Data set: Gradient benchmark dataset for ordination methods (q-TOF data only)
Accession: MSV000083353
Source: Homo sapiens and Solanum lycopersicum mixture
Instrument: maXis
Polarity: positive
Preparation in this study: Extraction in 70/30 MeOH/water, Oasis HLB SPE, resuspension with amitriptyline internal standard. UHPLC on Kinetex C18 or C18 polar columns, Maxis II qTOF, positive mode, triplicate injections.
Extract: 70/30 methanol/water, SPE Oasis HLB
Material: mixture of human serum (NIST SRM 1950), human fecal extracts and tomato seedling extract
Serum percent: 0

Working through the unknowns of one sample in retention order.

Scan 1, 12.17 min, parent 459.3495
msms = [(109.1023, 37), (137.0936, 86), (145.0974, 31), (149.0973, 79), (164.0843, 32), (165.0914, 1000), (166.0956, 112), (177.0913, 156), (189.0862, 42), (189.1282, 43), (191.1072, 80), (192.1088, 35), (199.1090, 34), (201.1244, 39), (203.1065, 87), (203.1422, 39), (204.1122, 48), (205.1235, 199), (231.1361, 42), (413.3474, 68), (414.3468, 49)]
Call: Likely formula C29H46O4 ([M+H]+, ion C29H47O4+). A better scan would help confirm this.
Annotated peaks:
165.0914 C10H13O2+
177.0913 C11H13O2+
189.1282 C13H17O+
191.1072 C12H15O2+
203.1065 C13H15O2+
205.1235 C13H17O2+

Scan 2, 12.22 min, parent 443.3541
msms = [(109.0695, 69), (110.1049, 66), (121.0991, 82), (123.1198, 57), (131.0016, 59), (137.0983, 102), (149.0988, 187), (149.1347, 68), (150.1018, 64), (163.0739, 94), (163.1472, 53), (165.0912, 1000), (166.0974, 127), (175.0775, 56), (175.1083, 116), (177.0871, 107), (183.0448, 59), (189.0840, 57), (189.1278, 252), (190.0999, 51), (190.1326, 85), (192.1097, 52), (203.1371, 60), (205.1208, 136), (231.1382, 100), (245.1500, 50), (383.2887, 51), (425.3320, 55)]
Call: Tentative composition C29H47O3+. Class: Prenol lipids.
Annotated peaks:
165.0912 C10H13O2+
189.1278 C13H17O+
231.1382 C15H19O2+
Candidates, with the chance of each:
13'-carboxy-alpha-tocopherol, Cc1c(C)c2c(c(C)c1O)CCC(C)(CCCC(C)CCCC(C)CCCC(C)C(=O)O)O2 as [M+H-H2O]+: 14%
CC(C)=CCCC(C)=CCCC(C)=CCCC(C)(O)CCc1c(C)c(O)c(C)c(C)c1O as [M+H]+: 3%
none of these: 83%

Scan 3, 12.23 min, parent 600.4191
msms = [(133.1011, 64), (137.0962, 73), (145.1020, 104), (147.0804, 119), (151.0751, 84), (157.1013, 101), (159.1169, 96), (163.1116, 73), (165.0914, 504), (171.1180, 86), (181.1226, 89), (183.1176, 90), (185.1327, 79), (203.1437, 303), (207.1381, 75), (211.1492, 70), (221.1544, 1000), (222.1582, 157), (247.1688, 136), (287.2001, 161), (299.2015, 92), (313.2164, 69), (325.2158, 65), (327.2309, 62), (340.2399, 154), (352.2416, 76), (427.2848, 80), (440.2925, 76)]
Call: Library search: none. Formula: undetermined. Low-mass fragments fit 159.1169 C12H15+, 157.1013 C12H13+, 145.1020 C11H13+, 137.0962 C9H13O+, 133.1011 C10H13+.

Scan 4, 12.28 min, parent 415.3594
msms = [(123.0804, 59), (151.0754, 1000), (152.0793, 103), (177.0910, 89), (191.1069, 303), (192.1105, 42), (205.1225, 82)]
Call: Likely formula C28H46O2 ([M+H]+, ion C28H47O2+).
Annotated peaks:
123.0804 C8H11O+
151.0754 C9H11O2+
177.0910 C11H13O2+
191.1069 C12H15O2+
205.1225 C13H17O2+
Candidates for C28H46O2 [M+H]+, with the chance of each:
CC(C)=CCCC(C)CCCC(C)CCCC1(C)CCc2cc(O)c(C)c(C)c2O1: 25%
CC(C)=CCCC(C)CCCC(C)CCCC1(C)CCc2c(C)c(O)cc(C)c2O1: 13%
none of these: 62%

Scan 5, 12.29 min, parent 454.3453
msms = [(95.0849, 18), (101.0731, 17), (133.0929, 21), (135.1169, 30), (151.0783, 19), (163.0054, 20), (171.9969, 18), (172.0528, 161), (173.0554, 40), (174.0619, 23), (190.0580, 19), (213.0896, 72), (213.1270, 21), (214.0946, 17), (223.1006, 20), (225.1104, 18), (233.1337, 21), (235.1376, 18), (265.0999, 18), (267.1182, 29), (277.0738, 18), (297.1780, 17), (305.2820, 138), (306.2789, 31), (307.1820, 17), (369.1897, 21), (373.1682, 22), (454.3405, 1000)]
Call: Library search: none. Formula: undetermined. Low-mass fragments fit 135.1169 C10H15+, 95.0849 C7H11+.

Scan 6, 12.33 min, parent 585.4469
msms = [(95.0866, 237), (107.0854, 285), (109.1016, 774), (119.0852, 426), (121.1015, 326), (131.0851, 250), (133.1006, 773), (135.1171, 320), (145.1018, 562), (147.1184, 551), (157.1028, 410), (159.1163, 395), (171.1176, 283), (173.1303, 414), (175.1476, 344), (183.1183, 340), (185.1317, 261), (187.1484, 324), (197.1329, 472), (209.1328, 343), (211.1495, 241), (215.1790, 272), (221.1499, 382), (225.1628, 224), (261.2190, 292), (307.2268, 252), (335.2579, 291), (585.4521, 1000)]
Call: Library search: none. Formula: undetermined. Low-mass fragments fit 171.1176 C13H15+, 159.1163 C12H15+, 145.1018 C11H13+, 135.1171 C10H15+, 133.1006 C10H13+, 131.0851 C10H11+, 121.1015 C9H13+, 119.0852 C9H11+, 109.1016 C8H13+, 107.0854 C8H11+.

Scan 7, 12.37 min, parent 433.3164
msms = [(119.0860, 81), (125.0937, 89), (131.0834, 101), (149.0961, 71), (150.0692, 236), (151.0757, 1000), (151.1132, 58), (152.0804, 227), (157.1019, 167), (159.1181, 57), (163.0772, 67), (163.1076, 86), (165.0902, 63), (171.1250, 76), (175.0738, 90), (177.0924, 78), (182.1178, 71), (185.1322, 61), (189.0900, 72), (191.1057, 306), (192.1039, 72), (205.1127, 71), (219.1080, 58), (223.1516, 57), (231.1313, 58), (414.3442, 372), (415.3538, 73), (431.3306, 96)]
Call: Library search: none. Formula: undetermined. Low-mass fragments fit 163.1076 C6H15N2O3+, 157.1019 C12H13+, 149.0961 C10H13O+, 119.0860 C9H11+.

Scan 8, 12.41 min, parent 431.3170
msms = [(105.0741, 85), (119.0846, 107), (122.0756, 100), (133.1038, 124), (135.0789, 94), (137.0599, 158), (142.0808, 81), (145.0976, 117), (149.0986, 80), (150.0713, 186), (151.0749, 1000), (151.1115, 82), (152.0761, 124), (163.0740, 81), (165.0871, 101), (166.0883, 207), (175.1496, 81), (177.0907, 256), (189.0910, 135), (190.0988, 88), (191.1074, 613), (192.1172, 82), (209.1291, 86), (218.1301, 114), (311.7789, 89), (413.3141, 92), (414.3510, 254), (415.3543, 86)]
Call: Tentative composition C27H43O4+. This spectrum alone may not be enough to confirm it.
Annotated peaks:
119.0846 C9H11+
137.0599 C8H9O2+
151.0749 C9H11O2+
151.1115 C10H15O+
177.0907 C11H13O2+
189.0910 C12H13O2+
191.1074 C12H15O2+
218.1301 C14H18O2+•
Candidates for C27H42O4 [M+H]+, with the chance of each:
3beta-hydroxycholest-5-en-7-one-26-oate, CC(CCCC(C)C1CCC2C3C(=O)C=C4CC(O)CCC4(C)C3CCC12C)C(=O)O: 14%
none of these: 86%

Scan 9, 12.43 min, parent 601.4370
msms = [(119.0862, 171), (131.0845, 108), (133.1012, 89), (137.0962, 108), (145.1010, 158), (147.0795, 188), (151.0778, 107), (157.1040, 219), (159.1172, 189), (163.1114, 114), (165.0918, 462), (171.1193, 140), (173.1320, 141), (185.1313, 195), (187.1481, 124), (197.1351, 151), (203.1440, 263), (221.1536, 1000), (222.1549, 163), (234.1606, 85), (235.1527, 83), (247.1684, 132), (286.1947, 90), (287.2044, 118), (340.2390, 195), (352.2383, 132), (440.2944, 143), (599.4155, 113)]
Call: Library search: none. Formula: undetermined. Low-mass fragments fit 173.1320 C13H17+, 165.0918 C10H13O2+, 159.1172 C12H15+, 145.1010 C11H13+, 137.0962 C9H13O+, 133.1012 C10H13+, 119.0862 C9H11+.

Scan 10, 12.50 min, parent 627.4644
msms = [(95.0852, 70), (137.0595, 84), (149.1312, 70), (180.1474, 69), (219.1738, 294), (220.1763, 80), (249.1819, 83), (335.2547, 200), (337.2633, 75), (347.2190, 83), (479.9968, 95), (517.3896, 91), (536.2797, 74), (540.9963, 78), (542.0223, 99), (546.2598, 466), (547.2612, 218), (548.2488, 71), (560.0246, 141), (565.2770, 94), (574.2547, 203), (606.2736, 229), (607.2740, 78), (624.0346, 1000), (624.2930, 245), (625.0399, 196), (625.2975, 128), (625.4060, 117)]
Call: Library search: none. Formula: undetermined. Low-mass fragments fit 95.0852 C7H11+.

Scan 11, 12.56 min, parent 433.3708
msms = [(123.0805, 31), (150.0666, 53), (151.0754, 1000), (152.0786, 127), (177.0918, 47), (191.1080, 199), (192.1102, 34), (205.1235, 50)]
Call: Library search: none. Ranked ion formulas (unconfirmed): C28H49O3+, score 0.81. Top candidate: [M+H]+ of C28H48O3. Assuming C28H49O3+: fragments: 205.1235 C13H17O2+, 177.0918 C11H13O2+, 151.0754 C9H11O2+.

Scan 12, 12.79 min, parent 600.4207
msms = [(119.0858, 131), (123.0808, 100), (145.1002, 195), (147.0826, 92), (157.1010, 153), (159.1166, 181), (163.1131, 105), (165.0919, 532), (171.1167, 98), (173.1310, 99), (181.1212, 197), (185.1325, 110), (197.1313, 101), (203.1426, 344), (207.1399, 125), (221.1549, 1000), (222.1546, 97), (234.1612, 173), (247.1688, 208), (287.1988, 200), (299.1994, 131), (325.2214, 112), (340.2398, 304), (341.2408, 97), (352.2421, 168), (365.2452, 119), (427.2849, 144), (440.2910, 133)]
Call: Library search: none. Formula: undetermined. Low-mass fragments fit 171.1167 C13H15+, 165.0919 C10H13O2+, 159.1166 C12H15+, 157.1010 C12H13+, 123.0808 C8H11O+, 119.0858 C9H11+.

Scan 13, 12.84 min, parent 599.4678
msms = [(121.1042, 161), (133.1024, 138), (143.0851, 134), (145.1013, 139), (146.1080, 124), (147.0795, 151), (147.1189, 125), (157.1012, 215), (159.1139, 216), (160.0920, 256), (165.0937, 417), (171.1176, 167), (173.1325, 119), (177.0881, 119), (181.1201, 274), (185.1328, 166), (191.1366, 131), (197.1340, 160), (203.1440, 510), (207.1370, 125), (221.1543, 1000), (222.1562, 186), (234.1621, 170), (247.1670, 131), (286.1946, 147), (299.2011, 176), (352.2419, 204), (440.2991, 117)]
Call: Tentative composition C38H63O5+. A better scan would help confirm this.

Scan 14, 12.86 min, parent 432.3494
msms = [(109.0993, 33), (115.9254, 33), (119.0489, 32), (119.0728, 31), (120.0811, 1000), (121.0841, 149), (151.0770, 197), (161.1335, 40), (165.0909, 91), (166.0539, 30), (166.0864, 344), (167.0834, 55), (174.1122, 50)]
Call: [M+H]+ of C27H45NO3; a weak lead is N-Stearoyl phenylalanine, CCCCCCCCCCCCCCCCCC(=O)NC(Cc1ccccc1)C(=O)O or something close to it.
Annotated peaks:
120.0811 C8H10N+
161.1335 C12H17+
165.0909 C10H13O2+
166.0864 C9H12NO2+
174.1122 C8H16NO3+
Candidates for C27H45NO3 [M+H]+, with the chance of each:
N-Stearoyl phenylalanine, CCCCCCCCCCCCCCCCCC(=O)NC(Cc1ccccc1)C(=O)O: 61%
none of these: 39%

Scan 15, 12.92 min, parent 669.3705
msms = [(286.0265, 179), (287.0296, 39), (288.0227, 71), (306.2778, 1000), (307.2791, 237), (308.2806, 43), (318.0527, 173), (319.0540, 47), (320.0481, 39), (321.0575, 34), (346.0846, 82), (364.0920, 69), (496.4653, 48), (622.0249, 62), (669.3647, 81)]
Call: Tentative composition C38H54ClN2O6+.
Annotated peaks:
286.0265 C15H9ClNO3+
306.2778 C20H36NO+
318.0527 C16H13ClNO4+
346.0846 C18H17ClNO4+
669.3647 precursor
Candidates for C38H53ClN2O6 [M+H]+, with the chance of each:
CCCCCC=CCC=CCCCCCCCC(=O)NCCOCc1nc(C)c(C(=O)OC)c(-c2ccccc2Cl)c1C(=O)OCC (in silico): 18%
none of these: 82%

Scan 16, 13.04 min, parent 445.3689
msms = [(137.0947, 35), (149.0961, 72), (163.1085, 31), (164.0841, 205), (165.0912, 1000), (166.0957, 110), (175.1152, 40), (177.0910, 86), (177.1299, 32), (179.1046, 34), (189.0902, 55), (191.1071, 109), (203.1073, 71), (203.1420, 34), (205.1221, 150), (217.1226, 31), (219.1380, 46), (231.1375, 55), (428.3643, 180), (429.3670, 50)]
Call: Likely formula C29H48O3 ([M+H]+, ion C29H49O3+).
Annotated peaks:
149.0961 C10H13O+
164.0841 C10H12O2+•
165.0912 C10H13O2+
177.0910 C11H13O2+
189.0902 C12H13O2+
191.1071 C12H15O2+
203.1073 C13H15O2+
205.1221 C13H17O2+
219.1380 C14H19O2+
231.1375 C15H19O2+
428.3643 C29H48O2+•
Candidates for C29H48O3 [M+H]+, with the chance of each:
Cc1c(C)c2c(c(C)c1O)CC(=O)C(C)(CCCC(C)CCCC(C)CCCC(C)C)O2: 17%
Cc1c(C)c2c(c(C)c1O)CCC(C)(CCCC(C)CCCC(C)CCCC1(C)CO1)O2 (in silico): 6%
none of these: 77%

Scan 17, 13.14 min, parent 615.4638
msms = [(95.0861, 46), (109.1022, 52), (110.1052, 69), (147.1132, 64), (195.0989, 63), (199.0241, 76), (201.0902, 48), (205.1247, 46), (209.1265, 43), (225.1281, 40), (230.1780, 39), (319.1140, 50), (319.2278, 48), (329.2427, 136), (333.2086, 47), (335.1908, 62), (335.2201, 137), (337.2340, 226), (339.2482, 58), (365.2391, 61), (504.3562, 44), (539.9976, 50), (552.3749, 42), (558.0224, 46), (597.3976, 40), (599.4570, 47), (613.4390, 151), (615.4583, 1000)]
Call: Tentative composition C36H64NaO6+.

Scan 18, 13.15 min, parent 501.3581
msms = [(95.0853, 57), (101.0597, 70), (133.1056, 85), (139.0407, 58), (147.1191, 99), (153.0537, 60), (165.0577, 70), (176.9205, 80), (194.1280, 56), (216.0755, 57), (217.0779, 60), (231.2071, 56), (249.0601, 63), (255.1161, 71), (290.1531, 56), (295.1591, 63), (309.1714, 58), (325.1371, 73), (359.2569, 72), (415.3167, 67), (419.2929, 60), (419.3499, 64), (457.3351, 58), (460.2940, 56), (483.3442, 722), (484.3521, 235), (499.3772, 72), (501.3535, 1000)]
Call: Tentative composition C29H50NaO5+.
Annotated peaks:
95.0853 C7H11+
101.0597 C5H9O2+
153.0537 C8H9O3+
309.1714 C17H25O5+
415.3167 C25H44NaO3+ loss of C4H6O2
419.3499 C25H48NaO3+ loss of C4H2O2
483.3442 C29H48NaO4+ loss of H2O
484.3521 C29H49NaO4+•
501.3535 precursor

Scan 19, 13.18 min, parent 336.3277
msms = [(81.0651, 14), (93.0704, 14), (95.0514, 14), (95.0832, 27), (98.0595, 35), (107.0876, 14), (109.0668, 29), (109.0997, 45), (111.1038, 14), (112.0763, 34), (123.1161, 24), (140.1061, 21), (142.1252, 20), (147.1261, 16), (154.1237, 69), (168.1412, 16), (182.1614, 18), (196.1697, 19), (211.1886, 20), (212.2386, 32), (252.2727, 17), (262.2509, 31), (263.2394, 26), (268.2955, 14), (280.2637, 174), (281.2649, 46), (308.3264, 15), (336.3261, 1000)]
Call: A weak lead: FA 18:2 amide of isobutylamine, C22H41NO, [M+H]+.
Annotated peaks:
93.0704 C7H9+
98.0595 C5H8NO+
112.0763 C6H10NO+
123.1161 C9H15+
140.1061 C8H14NO+
154.1237 C9H16NO+
196.1697 C12H22NO+
280.2637 C18H34NO+ loss of C4H8
336.3261 precursor
